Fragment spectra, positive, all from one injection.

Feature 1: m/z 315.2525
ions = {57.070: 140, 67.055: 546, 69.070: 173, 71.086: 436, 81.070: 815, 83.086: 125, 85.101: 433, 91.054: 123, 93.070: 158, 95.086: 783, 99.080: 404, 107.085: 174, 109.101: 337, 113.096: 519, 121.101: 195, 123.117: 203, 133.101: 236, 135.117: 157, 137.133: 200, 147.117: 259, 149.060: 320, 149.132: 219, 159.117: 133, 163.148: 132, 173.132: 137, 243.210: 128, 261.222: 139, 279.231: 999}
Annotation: Likely formula C18H34O4 ([M+H]+, ion C18H35O4+). Class: Fatty Acyls. Estimated probability 0.93. Retention time: 5.5 min.
Peak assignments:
  279.231 C18H31O2+ (loss of 2 H2O)
  261.222 C18H29O+ (loss of 3 H2O)
  243.210 C18H27+ (loss of H8O4)
  173.132 C13H17+ (loss of C5H18O4)
  163.148 C12H19+ (loss of C6H16O4)
  159.117 C12H15+ (loss of C6H20O4)
  149.132 C11H17+ (loss of C7H18O4)
  147.117 C11H15+ (loss of C7H20O4)
  137.133 C10H17+ (loss of C8H18O4)
  135.117 C10H15+ (loss of C8H20O4)
  133.101 C10H13+ (loss of C8H22O4)
  123.117 C9H15+ (loss of C9H20O4)
  121.101 C9H13+ (loss of C9H22O4)
  113.096 C7H13O+
  109.101 C8H13+
  107.085 C8H11+
  99.080 C6H11O+
  95.086 C7H11+
  93.070 C7H9+
  91.054 C7H7+
  85.101 C6H13+
  83.086 C6H11+
  81.070 C6H9+
  71.086 C5H11+
  69.070 C5H9+
  67.055 C5H7+
  57.070 C4H9+

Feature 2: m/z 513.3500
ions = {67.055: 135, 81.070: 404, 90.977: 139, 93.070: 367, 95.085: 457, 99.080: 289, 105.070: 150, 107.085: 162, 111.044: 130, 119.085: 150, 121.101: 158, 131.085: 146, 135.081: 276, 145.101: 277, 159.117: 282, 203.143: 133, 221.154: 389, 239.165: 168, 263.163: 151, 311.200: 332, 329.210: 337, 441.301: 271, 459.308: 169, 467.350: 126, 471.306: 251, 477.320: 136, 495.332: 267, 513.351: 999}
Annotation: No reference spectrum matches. Formula: undetermined. Small ions: 159.117 C12H15+, 145.101 C11H13+, 135.081 C9H11O+, 131.085 C10H11+, 121.101 C9H13+, 119.085 C9H11+, 111.044 C6H7O2+, 107.085 C8H11+, 105.070 C8H9+, 99.080 C6H11O+, 95.085 C7H11+, 93.070 C7H9+, 81.070 C6H9+, 67.055 C5H7+. Retention time: 5.4 min.

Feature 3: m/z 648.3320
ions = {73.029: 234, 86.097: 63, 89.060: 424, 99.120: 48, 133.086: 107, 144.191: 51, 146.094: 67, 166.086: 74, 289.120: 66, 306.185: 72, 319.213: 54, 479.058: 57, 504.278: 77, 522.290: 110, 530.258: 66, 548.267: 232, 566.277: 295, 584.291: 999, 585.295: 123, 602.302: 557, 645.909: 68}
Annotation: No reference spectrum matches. Formula: undetermined. Small ions: 133.086 C6H13O3+, 89.060 C4H9O2+, 86.097 C5H12N+, 73.029 C3H5O2+. Often a marker: 89.060 (polyethylene glycol unit); isomers are possible. Retention time: 5.3 min.

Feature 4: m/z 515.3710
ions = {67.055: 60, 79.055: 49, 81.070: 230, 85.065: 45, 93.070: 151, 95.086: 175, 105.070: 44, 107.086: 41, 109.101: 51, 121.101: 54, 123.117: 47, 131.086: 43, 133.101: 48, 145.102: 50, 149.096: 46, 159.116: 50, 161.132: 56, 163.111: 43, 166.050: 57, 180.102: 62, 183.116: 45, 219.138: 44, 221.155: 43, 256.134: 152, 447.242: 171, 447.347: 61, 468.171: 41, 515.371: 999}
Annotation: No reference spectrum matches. Formula: undetermined. Small ions: 161.132 C12H17+, 159.116 C12H15+, 145.102 C11H13+, 133.101 C10H13+, 131.086 C10H11+, 123.117 C9H15+, 121.101 C9H13+, 109.101 C8H13+, 107.086 C8H11+, 105.070 C8H9+, 95.086 C7H11+, 93.070 C7H9+, 81.070 C6H9+, 79.055 C6H7+, 67.055 C5H7+. Retention time: 5.3 min.

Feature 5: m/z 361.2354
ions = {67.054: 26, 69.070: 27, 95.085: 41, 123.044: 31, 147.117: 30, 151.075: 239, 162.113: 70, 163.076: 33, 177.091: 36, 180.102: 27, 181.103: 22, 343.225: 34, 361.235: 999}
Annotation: Likely formula C20H34O4 ([M+Na]+, ion C20H34NaO4+). This scan alone may not settle the call. Estimated probability 0.75. Retention time: 5.4 min.
Peak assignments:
  361.235 precursor
  343.225 C20H32NaO3+ (loss of H2O)
  177.091 C11H13O2+ (loss of C9H21NaO2)
  163.076 C10H11O2+ (loss of C10H23NaO2)
  151.075 C9H11O2+
  147.117 C11H15+
  123.044 C7H7O2+
  95.085 C7H11+
  69.070 C5H9+
  67.054 C5H7+

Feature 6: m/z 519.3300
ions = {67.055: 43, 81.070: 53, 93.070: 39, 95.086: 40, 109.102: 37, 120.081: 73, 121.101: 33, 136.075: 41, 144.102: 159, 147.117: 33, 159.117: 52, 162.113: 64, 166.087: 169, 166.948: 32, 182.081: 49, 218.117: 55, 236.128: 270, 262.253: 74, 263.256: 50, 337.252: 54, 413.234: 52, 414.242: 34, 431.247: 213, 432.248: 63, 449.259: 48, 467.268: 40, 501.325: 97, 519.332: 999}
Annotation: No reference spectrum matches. Formula: undetermined. Small ions: 162.113 C7H16NO3+, 159.117 C12H15+, 147.117 C11H15+, 121.101 C9H13+, 120.081 C8H10N+, 109.102 C8H13+, 95.086 C7H11+, 93.070 C7H9+, 81.070 C6H9+, 67.055 C5H7+. Often a marker: 120.081 (phenylalanine immonium); isomers are possible. Retention time: 5.3 min.

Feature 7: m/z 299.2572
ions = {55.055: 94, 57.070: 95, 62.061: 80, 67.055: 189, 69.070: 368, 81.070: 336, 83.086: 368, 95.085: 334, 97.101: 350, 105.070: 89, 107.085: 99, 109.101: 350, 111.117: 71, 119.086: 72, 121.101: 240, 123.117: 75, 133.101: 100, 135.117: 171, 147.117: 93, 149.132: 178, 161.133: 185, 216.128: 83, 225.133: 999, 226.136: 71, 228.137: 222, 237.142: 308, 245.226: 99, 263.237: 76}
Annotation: Ion formula probably C18H35O3+. This scan alone may not settle the call. Estimated probability 0.81. Retention time: 5.3 min.
Peak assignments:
  263.237 C18H31O+ (loss of 2 H2O)
  245.226 C18H29+ (loss of 3 H2O)
  161.133 C12H17+ (loss of C6H18O3)
  149.132 C11H17+ (loss of C7H18O3)
  147.117 C11H15+ (loss of C7H20O3)
  135.117 C10H15+ (loss of C8H20O3)
  133.101 C10H13+ (loss of C8H22O3)
  123.117 C9H15+ (loss of C9H20O3)
  121.101 C9H13+ (loss of C9H22O3)
  119.086 C9H11+ (loss of C9H24O3)
  111.117 C8H15+ (loss of C10H20O3)
  109.101 C8H13+ (loss of C10H22O3)
  107.085 C8H11+ (loss of C10H24O3)
  105.070 C8H9+ (loss of C10H26O3)
  97.101 C7H13+
  95.085 C7H11+
  83.086 C6H11+
  81.070 C6H9+
  69.070 C5H9+
  67.055 C5H7+
  57.070 C4H9+
  55.055 C4H7+

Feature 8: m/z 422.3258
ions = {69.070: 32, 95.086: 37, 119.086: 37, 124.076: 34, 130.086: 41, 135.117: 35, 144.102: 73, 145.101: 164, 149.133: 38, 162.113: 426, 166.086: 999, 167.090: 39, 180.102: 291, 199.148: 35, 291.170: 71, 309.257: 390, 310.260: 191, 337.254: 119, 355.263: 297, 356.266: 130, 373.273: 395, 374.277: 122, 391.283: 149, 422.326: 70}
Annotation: Ion formula probably C25H44NO4+. Estimated probability 0.57. Retention time: 5.4 min.
Peak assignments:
  422.326 precursor
  391.283 C24H39O4+ (loss of CH5N)
  373.273 C24H37O3+ (loss of CH7NO)
  355.263 C24H35O2+ (loss of CH9NO2)
  337.254 C24H33O+ (loss of CH11NO3)
  309.257 C23H33+ (loss of C2H11NO4)
  180.102 C10H14NO2+
  166.086 C9H12NO2+
  162.113 C7H16NO3+
  145.101 C11H13+

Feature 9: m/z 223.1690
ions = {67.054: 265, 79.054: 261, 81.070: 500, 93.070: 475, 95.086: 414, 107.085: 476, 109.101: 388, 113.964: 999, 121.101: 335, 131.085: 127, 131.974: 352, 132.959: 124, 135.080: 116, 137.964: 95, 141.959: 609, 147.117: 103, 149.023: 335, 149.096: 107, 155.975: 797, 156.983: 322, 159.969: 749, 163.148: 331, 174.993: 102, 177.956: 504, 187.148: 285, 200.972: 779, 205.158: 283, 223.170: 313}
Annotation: Ion formula probably C14H23O2+. Some main peaks are unassigned, so the spectrum may be mixed. Retention time: 5.4 min.

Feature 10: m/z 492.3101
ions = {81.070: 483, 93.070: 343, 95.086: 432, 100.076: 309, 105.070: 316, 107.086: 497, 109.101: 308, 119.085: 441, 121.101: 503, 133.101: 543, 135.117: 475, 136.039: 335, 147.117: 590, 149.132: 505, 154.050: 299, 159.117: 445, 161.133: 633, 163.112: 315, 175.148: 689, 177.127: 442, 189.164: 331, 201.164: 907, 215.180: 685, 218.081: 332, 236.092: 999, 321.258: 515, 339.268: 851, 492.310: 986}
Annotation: Likely formula C31H45NO6 ([M+H-2H2O]+, ion C31H42NO4+). Class: Steroids and steroid derivatives. Estimated probability 0.86. Retention time: 5.3 min.
Peak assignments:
  492.310 precursor
  339.268 C24H35O+ (loss of C7H7NO3)
  321.258 C24H33+ (loss of C7H9NO4)
  236.092 C12H14NO4+
  218.081 C12H12NO3+
  215.180 C16H23+
  201.164 C15H21+
  189.164 C14H21+
  177.127 C12H17O+
  175.148 C13H19+
  163.112 C11H15O+
  161.133 C12H17+
  159.117 C12H15+
  154.050 C7H8NO3+
  149.132 C11H17+
  147.117 C11H15+
  136.039 C7H6NO2+
  135.117 C10H15+
  133.101 C10H13+
  121.101 C9H13+
  119.085 C9H11+
  109.101 C8H13+
  107.086 C8H11+
  105.070 C8H9+
  100.076 C5H10NO+
  95.086 C7H11+
  93.070 C7H9+
  81.070 C6H9+
Chance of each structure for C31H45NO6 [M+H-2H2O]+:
  CC(CCC(=O)Nc1ccc(O)c(C(=O)O)c1)C1CCC2C3CCC4CC(O)CCC4(C)C3CC(O)C12C (in silico), p=0.12
  CC(CCC(=O)Nc1ccc(O)c(C(=O)O)c1)C1CCC2C3C(O)CC4CC(O)CCC4(C)C3CCC12C, p=0.05
  something else, p=0.83

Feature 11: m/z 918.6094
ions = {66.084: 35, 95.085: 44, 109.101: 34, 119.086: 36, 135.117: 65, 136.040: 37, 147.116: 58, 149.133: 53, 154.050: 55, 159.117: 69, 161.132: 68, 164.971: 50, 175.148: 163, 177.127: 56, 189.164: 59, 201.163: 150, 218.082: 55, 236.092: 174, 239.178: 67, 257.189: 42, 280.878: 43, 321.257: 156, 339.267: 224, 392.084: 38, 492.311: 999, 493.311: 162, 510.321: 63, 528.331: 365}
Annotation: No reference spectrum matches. Formula: undetermined. Small ions: 161.132 C12H17+, 159.117 C12H15+, 154.050 C7H8NO3+, 149.133 C11H17+, 147.116 C11H15+, 135.117 C10H15+. Retention time: 5.3 min.

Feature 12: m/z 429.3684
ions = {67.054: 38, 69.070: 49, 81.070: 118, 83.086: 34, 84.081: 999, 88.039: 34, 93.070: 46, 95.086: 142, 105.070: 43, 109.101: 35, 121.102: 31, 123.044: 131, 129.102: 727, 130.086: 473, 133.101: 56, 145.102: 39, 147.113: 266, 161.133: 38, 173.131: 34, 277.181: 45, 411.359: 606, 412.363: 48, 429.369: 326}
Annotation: Tentatively 6-amino-2-(12-hydroxyoctadecanoylamino)hexanoic acid, CCCCCCC(O)CCCCCCCCCCC(=O)NC(CCCCN)C(=O)O or a related isomer (C24H48N2O4, [M+H]+). Class: Carboxylic acids and derivatives. Estimated probability 0.52. Retention time: 5.3 min.
Peak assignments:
  429.369 precursor
  411.359 C24H47N2O3+ (loss of H2O)
  147.113 C6H15N2O2+
  133.101 C10H13+
  130.086 C6H12NO2+
  129.102 C6H13N2O+
  123.044 C7H7O2+
  105.070 C8H9+
  95.086 C7H11+
  93.070 C7H9+
  84.081 C5H10N+
  81.070 C6H9+
  69.070 C5H9+
Chance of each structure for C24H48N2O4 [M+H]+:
  6-amino-2-(12-hydroxyoctadecanoylamino)hexanoic acid, CCCCCCC(O)CCCCCCCCCCC(=O)NC(CCCCN)C(=O)O, p=0.25
  CCCCCCC(O)CCCCCCCCCCC(=O)NCCCCC(N)C(=O)O (in silico), p=0.03
  something else, p=0.72

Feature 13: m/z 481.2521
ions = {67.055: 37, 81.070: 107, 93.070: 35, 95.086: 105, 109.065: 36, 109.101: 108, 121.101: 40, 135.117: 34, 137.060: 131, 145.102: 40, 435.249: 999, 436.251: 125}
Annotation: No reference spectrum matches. Ranked ion formulas (unconfirmed): C28H37N2O3S+ (score 0.75, explains 93%); C24H37N2O8+ (score 0.23, explains 93%). Top candidate: [M+H]+ of C28H36N2O3S. Assuming C28H37N2O3S+: fragments: 435.249 C27H35N2OS+, 145.102 C11H13+, 137.060 C8H9O2+, 109.101 C8H13+, 95.086 C7H11+, 81.070 C6H9+. Neutral losses: CH2O2 to 435.249. Retention time: 5.4 min.

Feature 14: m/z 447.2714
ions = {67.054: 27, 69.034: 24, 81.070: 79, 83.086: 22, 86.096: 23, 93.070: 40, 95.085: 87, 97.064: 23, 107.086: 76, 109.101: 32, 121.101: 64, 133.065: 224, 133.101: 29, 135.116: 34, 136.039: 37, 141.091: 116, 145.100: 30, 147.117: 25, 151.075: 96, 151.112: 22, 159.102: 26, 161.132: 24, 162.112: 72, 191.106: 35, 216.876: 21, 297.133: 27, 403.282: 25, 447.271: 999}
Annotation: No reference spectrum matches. Ranked ion formulas (unconfirmed): C21H39N2O8+ (score 0.09, explains 96%). Neutral losses: CO2 to 403.282. Small ions: 162.112 C7H16NO3+, 161.132 C12H17+, 159.102 C8H15O3+, 151.112 C10H15O+, 147.117 C11H15+, 145.100 C11H13+, 135.116 C10H15+, 133.101 C10H13+, 121.101 C9H13+, 109.101 C8H13+, 107.086 C8H11+, 95.085 C7H11+, 93.070 C7H9+, 86.096 C5H12N+, 83.086 C6H11+, 81.070 C6H9+, 69.034 C4H5O+, 67.054 C5H7+. Retention time: 5.4 min.

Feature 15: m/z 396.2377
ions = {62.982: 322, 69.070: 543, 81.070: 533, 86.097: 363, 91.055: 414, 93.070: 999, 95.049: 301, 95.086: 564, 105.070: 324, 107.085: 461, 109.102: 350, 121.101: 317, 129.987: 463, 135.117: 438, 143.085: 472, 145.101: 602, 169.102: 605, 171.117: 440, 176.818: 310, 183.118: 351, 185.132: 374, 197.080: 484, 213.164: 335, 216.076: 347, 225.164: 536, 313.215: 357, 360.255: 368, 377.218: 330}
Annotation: Ion formula probably C21H34NO6+. Estimated probability 0.80. Retention time: 5.4 min.
Peak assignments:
  377.218 C21H31NO5+•
  213.164 C16H21+ (loss of C5H13NO6)
  185.132 C14H17+
  183.118 C14H15+
  171.117 C13H15+
  169.102 C13H13+
  145.101 C11H13+
  143.085 C11H11+
  135.117 C10H15+
  121.101 C9H13+
  109.102 C8H13+
  107.085 C8H11+
  105.070 C8H9+
  95.086 C7H11+
  95.049 C6H7O+
  93.070 C7H9+
  91.055 C7H7+
  81.070 C6H9+
  69.070 C5H9+

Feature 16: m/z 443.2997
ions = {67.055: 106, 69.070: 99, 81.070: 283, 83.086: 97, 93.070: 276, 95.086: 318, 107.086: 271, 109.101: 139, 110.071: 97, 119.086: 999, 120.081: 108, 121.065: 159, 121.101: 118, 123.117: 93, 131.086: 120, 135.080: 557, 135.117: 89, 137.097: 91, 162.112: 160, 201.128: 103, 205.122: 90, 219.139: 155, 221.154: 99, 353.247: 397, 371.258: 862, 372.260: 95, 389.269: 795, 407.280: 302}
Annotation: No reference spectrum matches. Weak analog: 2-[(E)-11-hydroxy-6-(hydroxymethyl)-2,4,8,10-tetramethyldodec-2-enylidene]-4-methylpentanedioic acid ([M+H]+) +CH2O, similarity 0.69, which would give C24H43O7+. Ranked ion formulas (unconfirmed): C24H43O7+ (score 0.81, explains 93%). Top candidate: [M+H]+ of C24H42O7. Assuming C24H43O7+: assigned ions: 407.280 C24H39O5+, 389.269 C24H37O4+, 371.258 C24H35O3+, 353.247 C24H33O2+, 221.154 C14H21O2+, 219.139 C14H19O2+, 205.122 C13H17O2+, 201.128 C14H17O+, 137.097 C9H13O+, 135.117 C10H15+, 135.080 C9H11O+, 131.086 C10H11+, 123.117 C9H15+, 121.101 C9H13+, 121.065 C8H9O+, 119.086 C9H11+, 109.101 C8H13+, 107.086 C8H11+, 95.086 C7H11+, 93.070 C7H9+, 83.086 C6H11+, 81.070 C6H9+, 69.070 C5H9+, 67.055 C5H7+. Neutral losses: 2 H2O to 407.280, 3 H2O to 389.269. Retention time: 5.5 min.

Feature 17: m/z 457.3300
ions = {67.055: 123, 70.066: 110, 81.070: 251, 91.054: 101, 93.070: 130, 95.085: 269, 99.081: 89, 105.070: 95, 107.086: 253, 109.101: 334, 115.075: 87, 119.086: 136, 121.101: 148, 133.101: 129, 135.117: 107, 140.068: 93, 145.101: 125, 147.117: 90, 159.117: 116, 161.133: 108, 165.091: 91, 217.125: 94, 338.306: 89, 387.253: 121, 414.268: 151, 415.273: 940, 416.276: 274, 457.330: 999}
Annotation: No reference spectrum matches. Formula: undetermined. Small ions: 161.133 C12H17+, 159.117 C12H15+, 147.117 C11H15+, 145.101 C11H13+, 135.117 C10H15+, 133.101 C10H13+, 121.101 C9H13+, 119.086 C9H11+, 109.101 C8H13+, 107.086 C8H11+, 105.070 C8H9+, 99.081 C6H11O+, 95.085 C7H11+, 93.070 C7H9+, 91.054 C7H7+, 81.070 C6H9+, 70.066 C4H8N+, 67.055 C5H7+. Retention time: 5.4 min.

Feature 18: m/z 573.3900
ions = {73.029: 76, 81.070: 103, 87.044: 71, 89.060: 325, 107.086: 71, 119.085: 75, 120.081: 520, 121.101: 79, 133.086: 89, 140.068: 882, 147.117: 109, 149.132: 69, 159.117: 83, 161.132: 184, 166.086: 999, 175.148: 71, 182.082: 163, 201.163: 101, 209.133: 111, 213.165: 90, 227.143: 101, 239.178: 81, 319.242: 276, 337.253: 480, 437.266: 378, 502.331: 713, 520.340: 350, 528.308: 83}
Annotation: Likely Phe-CA, CC(CCC(=O)NC(Cc1ccccc1)C(=O)O)C1CCC2C3C(O)CC4CC(O)CCC4(C)C3CC(O)C12C or a close isomer (C33H49NO6, [M+NH4]+). Class: Steroids and steroid derivatives. Estimated probability 0.83. Retention time: 5.3 min.
Peak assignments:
  520.340 C33H46NO4+ (loss of 2 H2O + NH3)
  502.331 C33H44NO3+ (loss of H9NO3)
  437.266 C23H37N2O6+ (loss of C10H16)
  337.253 C24H33O+
  319.242 C24H31+
  239.178 C18H23+
  227.143 C16H19O+
  213.165 C16H21+
  209.133 C16H17+
  201.163 C15H21+
  182.082 C9H12NO3+
  175.148 C13H19+
  166.086 C9H12NO2+
  161.132 C12H17+
  159.117 C12H15+
  149.132 C11H17+
  147.117 C11H15+
  121.101 C9H13+
  120.081 C8H10N+
  119.085 C9H11+
  107.086 C8H11+
  87.044 C4H7O2+
  81.070 C6H9+
  73.029 C3H5O2+
Chance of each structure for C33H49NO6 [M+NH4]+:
  Phe-CA, CC(CCC(=O)NC(Cc1ccccc1)C(=O)O)C1CCC2C3C(O)CC4CC(O)CCC4(C)C3CC(O)C12C, p=0.19
  Phe-gMCA, CC(CCC(=O)NC(Cc1ccccc1)C(=O)O)C1CCC2C3C(O)C(O)C4CC(O)CCC4(C)C3CCC12C (in silico), p=0.08
  Tyr-HDCA, CC(CCC(=O)NC(Cc1ccc(O)cc1)C(=O)O)C1CCC2C3CC(O)C4CC(O)CCC4(C)C3CCC12C (in silico), p=0.03
  something else, p=0.70

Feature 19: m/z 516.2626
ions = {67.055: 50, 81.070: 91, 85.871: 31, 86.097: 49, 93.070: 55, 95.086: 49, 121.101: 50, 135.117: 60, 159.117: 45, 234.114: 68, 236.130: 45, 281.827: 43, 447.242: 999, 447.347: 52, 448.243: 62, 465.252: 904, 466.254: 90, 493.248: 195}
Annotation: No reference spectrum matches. Formula: undetermined. Small ions: 135.117 C10H15+, 93.070 C7H9+, 81.070 C6H9+, 67.055 C5H7+. Retention time: 5.2 min.

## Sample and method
Source: Homo sapiens
Mass spectrometer: Q Exactive
Preparation in this study: Stool (about 30 mg) extracted; C18 reversed-phase LC-MS/MS, positive mode, Q Exactive; 5 µL injection.
Sample: method: C18 reversed-phase, positive mode, Q Exactive; clinical group: inflammatory bowel disease; material: feces
Title: SEED - Hyperbaric
